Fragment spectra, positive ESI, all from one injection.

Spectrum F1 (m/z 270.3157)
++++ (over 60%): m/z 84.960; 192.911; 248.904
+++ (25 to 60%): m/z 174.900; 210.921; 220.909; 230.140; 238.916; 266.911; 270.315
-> Best ion formula, uncertain: C18H40N+. A better scan would help confirm this. Much of the strong signal is not assigned to this ion. RT = 470 s

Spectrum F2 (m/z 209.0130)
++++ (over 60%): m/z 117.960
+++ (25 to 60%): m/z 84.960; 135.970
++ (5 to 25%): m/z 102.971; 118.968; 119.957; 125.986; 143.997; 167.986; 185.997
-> Reads as inorganic or metal-containing ion. RT = 470 s

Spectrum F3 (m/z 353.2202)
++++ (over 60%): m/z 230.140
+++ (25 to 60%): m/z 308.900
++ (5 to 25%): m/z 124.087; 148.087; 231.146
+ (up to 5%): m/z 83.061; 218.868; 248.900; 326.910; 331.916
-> Reads as magnesium adduct ion (MgC13H35N3O4S+). RT = 471 s

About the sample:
Listed for the study as a whole: Homo sapiens, environmental samples
MS platform: Orbitrap (Q-Exactive)
Preparation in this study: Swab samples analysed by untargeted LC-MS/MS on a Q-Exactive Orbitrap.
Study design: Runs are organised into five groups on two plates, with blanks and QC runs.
Run details: material: swab
MassIVE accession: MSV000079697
